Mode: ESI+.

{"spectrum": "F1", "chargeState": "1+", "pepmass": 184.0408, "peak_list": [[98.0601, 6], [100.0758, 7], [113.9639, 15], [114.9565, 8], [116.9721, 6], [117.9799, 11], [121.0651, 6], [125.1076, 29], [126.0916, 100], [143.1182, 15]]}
By mass alone: 121.0651 C8H9O+, 98.0601 C5H8NO+. Eluted at 0.6 min.

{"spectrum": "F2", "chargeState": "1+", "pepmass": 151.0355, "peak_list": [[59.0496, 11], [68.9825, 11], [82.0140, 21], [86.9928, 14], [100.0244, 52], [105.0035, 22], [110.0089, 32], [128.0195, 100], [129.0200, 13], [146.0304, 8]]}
Likely magnesium adduct ion: MgC5H7N2O2+. Confidence 0.79. Eluted at 0.7 min.

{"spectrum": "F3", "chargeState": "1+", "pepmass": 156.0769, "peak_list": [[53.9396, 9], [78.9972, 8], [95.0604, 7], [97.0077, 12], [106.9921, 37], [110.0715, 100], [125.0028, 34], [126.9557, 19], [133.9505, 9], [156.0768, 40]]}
Ion formula C6H10N3O2+; adduct and structure open. A better scan would help confirm this. Eluted at 0.6 min.

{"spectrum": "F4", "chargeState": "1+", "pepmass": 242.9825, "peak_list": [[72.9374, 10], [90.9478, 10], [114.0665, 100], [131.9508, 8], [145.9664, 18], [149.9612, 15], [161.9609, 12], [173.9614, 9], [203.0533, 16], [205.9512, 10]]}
Reads as inorganic or metal-containing ion. Confidence 0.80. Eluted at 0.6 min.

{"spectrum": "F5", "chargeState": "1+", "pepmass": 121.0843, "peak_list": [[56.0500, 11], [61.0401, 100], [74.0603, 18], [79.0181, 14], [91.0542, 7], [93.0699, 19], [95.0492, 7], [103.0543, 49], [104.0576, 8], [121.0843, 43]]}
By mass alone: 74.0603 C3H8NO+. Eluted at 0.6 min.

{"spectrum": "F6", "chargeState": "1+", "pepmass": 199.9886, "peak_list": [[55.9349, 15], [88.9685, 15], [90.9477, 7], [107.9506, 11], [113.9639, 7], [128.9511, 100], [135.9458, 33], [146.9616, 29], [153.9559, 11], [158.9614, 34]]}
Reads as inorganic or metal-containing ion. Confidence 0.80. Eluted at 0.6 min.

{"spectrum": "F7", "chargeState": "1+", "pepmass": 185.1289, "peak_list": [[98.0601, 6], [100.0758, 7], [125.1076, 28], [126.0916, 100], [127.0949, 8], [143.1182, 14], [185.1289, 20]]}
Likely formula C9H16N2O2 ([M+H]+, ion C9H17N2O2+). Confidence 0.87. Eluted at 0.6 min.
Ranked candidates for C9H16N2O2 [M+H]+: 44% N-[3-(2-oxopyrrolidin-1-yl)propyl]acetamide, CC(=O)NCCCN1CCCC1=O; 56% other
Assigned peaks: 98.0601: C5H8NO+ loss of C4H9NO; 100.0758: C5H10NO+ loss of C4H7NO; 125.1076: C7H13N2+ loss of C2H4O2; 126.0916: C7H12NO+ loss of C2H5NO; 143.1182: C7H15N2O+ loss of C2H2O; 185.1289: precursor

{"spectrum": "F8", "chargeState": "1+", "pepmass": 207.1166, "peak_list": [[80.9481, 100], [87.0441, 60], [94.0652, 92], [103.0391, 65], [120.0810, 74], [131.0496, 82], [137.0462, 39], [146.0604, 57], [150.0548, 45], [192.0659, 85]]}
By mass alone: 87.0441 C4H7O2+. Eluted at 0.6 min.

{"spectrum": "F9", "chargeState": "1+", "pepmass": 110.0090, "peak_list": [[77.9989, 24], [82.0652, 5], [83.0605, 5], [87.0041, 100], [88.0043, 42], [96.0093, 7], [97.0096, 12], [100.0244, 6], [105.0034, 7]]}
Likely magnesium adduct ion: MgC3H4NO2+. Confidence 0.94. Eluted at 0.7 min.

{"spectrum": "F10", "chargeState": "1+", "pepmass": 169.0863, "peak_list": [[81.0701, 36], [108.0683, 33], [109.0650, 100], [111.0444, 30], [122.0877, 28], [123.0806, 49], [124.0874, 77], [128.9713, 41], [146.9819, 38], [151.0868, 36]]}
Mass differences fit CH2O2 to 123.0806, C2H4O2 to 109.0650. By mass alone: 124.0874 C6H10N3+, 123.0806 C8H11O+, 111.0444 C6H7O2+, 109.0650 C7H9O+, 81.0701 C6H9+. Eluted at 0.7 min.

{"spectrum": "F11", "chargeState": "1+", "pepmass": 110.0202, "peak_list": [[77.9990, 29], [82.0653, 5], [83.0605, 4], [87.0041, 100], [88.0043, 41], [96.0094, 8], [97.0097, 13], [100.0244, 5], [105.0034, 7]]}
Likely magnesium adduct ion: MgC2H4N3O+. Confidence 0.91. Eluted at 0.7 min.

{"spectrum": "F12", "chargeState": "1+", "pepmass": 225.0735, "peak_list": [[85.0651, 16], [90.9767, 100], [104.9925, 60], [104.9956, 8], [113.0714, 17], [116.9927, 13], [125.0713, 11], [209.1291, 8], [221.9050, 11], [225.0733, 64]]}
Ion formula C9H14NaO5+; adduct and structure open. Another ion of the same compound would help confirm this. Some main peaks are unassigned, so the spectrum may be mixed. Eluted at 0.7 min.

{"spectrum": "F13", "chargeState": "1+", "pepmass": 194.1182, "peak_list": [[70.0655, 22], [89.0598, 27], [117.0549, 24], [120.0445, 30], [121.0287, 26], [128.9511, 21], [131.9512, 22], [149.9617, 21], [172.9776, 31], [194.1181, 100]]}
Ion formula C11H16NO2+; adduct and structure open. A better scan would help confirm this. Eluted at 0.7 min.

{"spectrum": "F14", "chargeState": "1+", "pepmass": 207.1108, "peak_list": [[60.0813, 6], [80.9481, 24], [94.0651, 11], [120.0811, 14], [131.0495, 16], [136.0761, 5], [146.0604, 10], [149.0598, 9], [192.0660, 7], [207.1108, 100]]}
Ion formula C9H16N2NaO2+; adduct and structure open. Another ion of the same compound would help confirm this. Eluted at 0.6 min.

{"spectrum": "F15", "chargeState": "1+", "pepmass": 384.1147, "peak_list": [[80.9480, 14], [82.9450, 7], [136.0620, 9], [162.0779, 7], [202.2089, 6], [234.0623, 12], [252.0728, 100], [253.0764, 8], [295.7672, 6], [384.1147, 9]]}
Likely S-N6-succinyladenosine, O=C(O)CC(Nc1ncnc2c1ncn2C1OC(CO)C(O)C1O)C(=O)O (C14H17N5O8, [M+H]+). A better scan would help confirm this. Confidence 0.80. Eluted at 0.7 min.
Ranked candidates for C14H17N5O8 [M+H]+: 80% S-N6-succinyladenosine, O=C(O)CC(Nc1ncnc2c1ncn2C1OC(CO)C(O)C1O)C(=O)O; 20% other
Assigned peaks: 136.0620: C5H6N5+ protonated adenine; 162.0779: C7H8N5+; 234.0623: C9H8N5O3+; 252.0728: C9H10N5O4+; 384.1147: precursor

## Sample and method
Sample origin: Homo sapiens
Acquired on: Q Exactive
Study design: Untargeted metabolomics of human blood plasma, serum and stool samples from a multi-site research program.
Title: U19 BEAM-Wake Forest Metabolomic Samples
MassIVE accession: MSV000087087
